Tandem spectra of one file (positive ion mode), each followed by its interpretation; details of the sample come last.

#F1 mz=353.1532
186.0918 | 100 = C12H12NO+
171.1046 | 68
170.0967 | 36
174.0918 | 20
234.0587 | 15 = C12H12NO2S+
74.0730 | 6
308.1267 | 5
84.0815 | 4 = C5H10N+
307.1236 | 4
157.0894 | 4
202.0864 | 4
235.0661 | 3
172.0766 | 3
88.0221 | 2
317.1321 | 2
146.0967 | 2
252.0691 | 2
187.0955 | 2
75.0763 | 2
203.0934 | 2
335.1434 | 2
175.0952 | 2
Tentative composition C17H25N2O4S+. Another ion of the same compound would help confirm this. Confidence 0.66. RT 1057 s.

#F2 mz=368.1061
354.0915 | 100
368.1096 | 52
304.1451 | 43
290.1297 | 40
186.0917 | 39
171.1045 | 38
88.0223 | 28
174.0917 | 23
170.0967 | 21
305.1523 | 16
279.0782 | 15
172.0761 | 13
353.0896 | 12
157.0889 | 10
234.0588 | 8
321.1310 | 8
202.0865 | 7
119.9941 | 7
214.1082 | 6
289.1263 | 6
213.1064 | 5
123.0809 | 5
Formula candidates: C15H24NNaO4PS+, score 0.12; C19H18N3O3S+, score 0.08. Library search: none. RT 1057 s.

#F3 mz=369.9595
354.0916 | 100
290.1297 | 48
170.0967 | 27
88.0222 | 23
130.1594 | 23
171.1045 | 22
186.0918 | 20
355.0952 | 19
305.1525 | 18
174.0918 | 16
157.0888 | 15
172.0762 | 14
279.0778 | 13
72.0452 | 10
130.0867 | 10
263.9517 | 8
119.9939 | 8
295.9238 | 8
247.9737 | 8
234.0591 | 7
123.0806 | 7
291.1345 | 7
By mass alone: 130.1594 C8H20N+, 130.0867 C6H12NO2+, 72.0452 C3H6NO+. No confident formula. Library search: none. RT 1057 s.

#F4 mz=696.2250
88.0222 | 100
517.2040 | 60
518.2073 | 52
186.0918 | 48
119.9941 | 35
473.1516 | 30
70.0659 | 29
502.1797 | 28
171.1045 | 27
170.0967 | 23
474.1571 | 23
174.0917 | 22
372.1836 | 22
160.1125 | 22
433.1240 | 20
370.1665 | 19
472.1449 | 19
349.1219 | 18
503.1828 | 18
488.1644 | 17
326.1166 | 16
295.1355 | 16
By mass alone: 160.1125 C11H14N+, 70.0659 C4H8N+. No confident formula. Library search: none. RT 1057 s.

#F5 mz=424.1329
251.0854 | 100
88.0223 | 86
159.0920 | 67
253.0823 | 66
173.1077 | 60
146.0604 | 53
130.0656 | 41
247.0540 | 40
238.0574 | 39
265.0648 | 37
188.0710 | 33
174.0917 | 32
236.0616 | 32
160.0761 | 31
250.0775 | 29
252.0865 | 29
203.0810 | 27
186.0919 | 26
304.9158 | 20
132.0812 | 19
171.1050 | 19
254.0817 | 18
By mass alone: 173.1077 C11H13N2+, 159.0920 C10H11N2+, 132.0812 C9H10N+, 130.0656 C9H8N+. No confident formula. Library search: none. RT 1058 s.

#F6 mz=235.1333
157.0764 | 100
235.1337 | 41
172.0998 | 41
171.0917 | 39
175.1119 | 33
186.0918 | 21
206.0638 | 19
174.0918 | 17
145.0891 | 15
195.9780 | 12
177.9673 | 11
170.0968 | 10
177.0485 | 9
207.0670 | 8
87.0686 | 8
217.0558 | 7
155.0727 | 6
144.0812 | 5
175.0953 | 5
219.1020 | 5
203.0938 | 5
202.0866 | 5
Tentative composition C14H19O3+. Some main peaks are unassigned, so the spectrum may be mixed. RT 1058 s.

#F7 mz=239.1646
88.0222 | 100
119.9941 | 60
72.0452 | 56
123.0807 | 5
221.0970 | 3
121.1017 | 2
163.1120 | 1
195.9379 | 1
Tentative composition C14H23O3+. The call may need more than this one scan. Some main peaks are unassigned, so the spectrum may be mixed. RT 1058 s.

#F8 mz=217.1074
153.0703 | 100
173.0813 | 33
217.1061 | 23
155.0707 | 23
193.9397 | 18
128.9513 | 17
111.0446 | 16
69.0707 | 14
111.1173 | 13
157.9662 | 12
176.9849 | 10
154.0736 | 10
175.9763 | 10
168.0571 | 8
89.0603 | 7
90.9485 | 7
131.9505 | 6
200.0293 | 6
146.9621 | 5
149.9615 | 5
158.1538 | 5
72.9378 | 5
Tentative composition C10H17O5+. The call may need more than this one scan. RT 1058 s.

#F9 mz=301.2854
240.2327 | 100 = C15H30NO+ (loss of C2H7NO)
88.0223 | 61
209.1905 | 16 = C14H25O+ (loss of C3H12N2O)
191.1799 | 15 = C14H23+
241.2362 | 13
151.1485 | 13 = C11H19+
119.9942 | 12
69.0707 | 11 = C5H9+
111.1174 | 10 = C8H15+
109.1018 | 9 = C8H13+
201.9422 | 9
143.1070 | 8 = C8H15O2+
171.1026 | 8
219.1751 | 7
237.1855 | 7
113.0604 | 7 = C6H9O2+
95.0862 | 6 = C7H11+
174.0917 | 6
125.0964 | 6 = C8H13O+
123.0809 | 6 = C8H11O+
97.0656 | 6 = C6H9O+
57.0707 | 5 = C4H9+
Tentative composition C17H37N2O2+. Confidence 0.85. RT 1058 s.
Chance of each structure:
- 0.38 lauramidopropyl dimethylamine oxide, CCCCCCCCCCCC(=O)NCCC[N+](C)(C)[O-] as [M+H]+
- 0.04 3-(dodecanoylamino)propyl-hydroxy-dimethylazanium, CCCCCCCCCCCC(=O)NCCC[N+](C)(C)O as [M]+
- 0.58 none of these

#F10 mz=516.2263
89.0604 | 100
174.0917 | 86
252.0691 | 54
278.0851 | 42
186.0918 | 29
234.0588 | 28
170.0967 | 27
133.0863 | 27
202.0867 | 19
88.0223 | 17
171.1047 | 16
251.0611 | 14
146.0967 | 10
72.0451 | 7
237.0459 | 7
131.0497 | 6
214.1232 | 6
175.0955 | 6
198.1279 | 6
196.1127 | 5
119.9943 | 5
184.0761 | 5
By mass alone: 146.0967 C10H12N+, 89.0604 C4H9O2+, 72.0451 C3H6NO+. Formula candidates: C24H38NO9S+, score 0.28. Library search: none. RT 1058 s.

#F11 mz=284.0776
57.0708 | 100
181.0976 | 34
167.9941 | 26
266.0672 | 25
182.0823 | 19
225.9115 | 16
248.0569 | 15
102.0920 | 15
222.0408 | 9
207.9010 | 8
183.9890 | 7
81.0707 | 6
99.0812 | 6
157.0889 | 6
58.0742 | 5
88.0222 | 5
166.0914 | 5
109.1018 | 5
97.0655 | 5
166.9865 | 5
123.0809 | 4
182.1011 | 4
Mass differences fit H2O to 266.0672, 2 H2O to 248.0569. By mass alone: 99.0812 C6H11O+, 81.0707 C6H9+, 57.0708 C4H9+. No confident formula. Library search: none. RT 1059 s.

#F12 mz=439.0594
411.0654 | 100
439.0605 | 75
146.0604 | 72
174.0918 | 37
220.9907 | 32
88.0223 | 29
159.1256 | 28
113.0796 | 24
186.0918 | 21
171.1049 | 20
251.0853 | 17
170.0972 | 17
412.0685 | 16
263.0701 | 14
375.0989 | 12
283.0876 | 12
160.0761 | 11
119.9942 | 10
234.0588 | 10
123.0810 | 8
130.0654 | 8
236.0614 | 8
Mass differences fit CO to 411.0654. By mass alone: 130.0654 C9H8N+, 123.0810 C8H11O+. No confident formula. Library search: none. RT 1059 s.

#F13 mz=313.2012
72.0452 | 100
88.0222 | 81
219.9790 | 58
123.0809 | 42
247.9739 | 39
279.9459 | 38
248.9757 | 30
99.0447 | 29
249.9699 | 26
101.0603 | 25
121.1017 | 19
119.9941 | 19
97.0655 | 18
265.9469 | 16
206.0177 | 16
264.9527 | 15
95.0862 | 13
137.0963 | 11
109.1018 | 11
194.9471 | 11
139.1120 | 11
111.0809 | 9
Tentative composition C17H29O5+. The call may need more than this one scan. Some main peaks are unassigned, so the spectrum may be mixed. RT 1059 s.

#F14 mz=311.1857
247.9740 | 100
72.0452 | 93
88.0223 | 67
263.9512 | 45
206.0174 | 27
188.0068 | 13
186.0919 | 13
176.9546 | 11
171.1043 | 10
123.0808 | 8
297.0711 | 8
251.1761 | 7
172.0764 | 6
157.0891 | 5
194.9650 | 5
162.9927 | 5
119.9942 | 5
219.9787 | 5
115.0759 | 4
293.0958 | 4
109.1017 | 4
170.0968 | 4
Tentative composition C17H27O5+. The call may need more than this one scan. Some main peaks are unassigned, so the spectrum may be mixed. RT 1059 s.

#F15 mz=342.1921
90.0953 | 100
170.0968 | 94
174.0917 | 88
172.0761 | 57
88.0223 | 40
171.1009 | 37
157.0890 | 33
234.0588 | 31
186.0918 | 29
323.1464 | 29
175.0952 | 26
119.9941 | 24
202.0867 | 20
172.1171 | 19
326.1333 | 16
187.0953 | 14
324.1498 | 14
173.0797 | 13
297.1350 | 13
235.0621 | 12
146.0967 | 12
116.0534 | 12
Mass differences fit C2H7N to 297.1350. By mass alone: 146.0967 C10H12N+. No confident formula. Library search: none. RT 1059 s.

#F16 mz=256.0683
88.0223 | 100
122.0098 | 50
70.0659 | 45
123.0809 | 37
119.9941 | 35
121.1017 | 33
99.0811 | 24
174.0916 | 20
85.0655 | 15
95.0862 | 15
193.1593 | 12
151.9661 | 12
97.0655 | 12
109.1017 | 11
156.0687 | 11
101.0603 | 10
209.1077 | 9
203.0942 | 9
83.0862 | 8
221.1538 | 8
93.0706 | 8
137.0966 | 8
By mass alone: 101.0603 C5H9O2+, 97.0655 C6H9O+, 93.0706 C7H9+, 85.0655 C5H9O+, 70.0659 C4H8N+. Formula candidates: C8H18NO4S2+, score 0.09. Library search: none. RT 1059 s.

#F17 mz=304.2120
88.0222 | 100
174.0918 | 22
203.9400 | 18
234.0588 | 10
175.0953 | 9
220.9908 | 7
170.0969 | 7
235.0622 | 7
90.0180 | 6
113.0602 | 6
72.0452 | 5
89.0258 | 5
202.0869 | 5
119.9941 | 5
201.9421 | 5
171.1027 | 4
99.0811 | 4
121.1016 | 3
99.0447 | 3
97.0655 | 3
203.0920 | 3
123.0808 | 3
Tentative composition C15H30NO5+. Another ion of the same compound would help confirm this. Some main peaks are unassigned, so the spectrum may be mixed. RT 1060 s.

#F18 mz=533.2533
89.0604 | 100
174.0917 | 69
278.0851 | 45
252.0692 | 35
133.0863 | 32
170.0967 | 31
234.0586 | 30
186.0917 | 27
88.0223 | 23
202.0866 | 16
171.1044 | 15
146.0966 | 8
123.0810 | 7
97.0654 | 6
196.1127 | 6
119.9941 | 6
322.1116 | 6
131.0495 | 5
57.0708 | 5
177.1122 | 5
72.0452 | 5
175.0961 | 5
By mass alone: 146.0966 C10H12N+, 123.0810 C8H11O+, 97.0654 C6H9O+, 89.0604 C4H9O2+, 57.0708 C4H9+. Formula candidates: C24H41N2O9S+, score 0.20. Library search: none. RT 1060 s.

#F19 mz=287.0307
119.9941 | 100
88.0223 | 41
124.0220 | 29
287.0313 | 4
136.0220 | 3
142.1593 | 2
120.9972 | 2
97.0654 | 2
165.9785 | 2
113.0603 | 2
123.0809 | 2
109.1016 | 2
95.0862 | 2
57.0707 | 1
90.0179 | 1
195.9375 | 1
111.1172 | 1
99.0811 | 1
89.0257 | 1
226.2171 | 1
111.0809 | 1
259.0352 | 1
Formula candidates: C14H11N2OS2+, score 0.14. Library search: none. RT 1060 s.

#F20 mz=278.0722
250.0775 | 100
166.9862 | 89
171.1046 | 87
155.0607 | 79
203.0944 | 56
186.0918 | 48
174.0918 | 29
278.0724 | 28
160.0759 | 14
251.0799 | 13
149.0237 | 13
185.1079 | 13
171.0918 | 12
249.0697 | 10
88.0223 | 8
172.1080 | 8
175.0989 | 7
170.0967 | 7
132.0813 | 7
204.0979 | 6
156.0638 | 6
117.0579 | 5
Mass differences fit CO to 250.0775. No confident formula. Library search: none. RT 1060 s.

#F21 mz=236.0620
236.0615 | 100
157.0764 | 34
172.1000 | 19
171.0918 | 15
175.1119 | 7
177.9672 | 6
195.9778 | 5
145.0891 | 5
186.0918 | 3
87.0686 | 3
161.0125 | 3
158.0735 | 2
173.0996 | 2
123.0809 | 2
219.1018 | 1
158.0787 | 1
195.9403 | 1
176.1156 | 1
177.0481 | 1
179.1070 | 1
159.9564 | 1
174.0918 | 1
By mass alone: 157.0764 C10H9N2+. No confident formula. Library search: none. RT 1061 s.

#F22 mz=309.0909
309.0912 | 100 = precursor
172.0761 | 78 = C11H10NO+
294.0675 | 71 = C13H14N2O4S+•
174.0917 | 61
88.0223 | 59 = C3H6NS+
186.0918 | 36 = C12H12NO+
123.0809 | 34 = C8H11O+
72.0452 | 25 = C3H6NO+
170.0968 | 23
171.1046 | 21
119.9941 | 19
234.0587 | 19 = C12H12NO2S+ (loss of C2H5NO2)
157.0891 | 18 = C11H11N+•
220.9907 | 17
121.1016 | 13 = C9H13+
245.9785 | 12
202.0867 | 12 = C12H12NO2+
113.0602 | 12 = C6H9O2+
203.0937 | 11
97.0655 | 11 = C6H9O+
109.1018 | 10 = C8H13+
209.9391 | 10
Tentative composition C14H17N2O4S+. Another ion of the same compound would help confirm this. Confidence 0.74. RT 1061 s.

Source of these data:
Source given for the study: environmental samples
Run details: material: fracking fluid; method: amino acid targeted analysis
Project: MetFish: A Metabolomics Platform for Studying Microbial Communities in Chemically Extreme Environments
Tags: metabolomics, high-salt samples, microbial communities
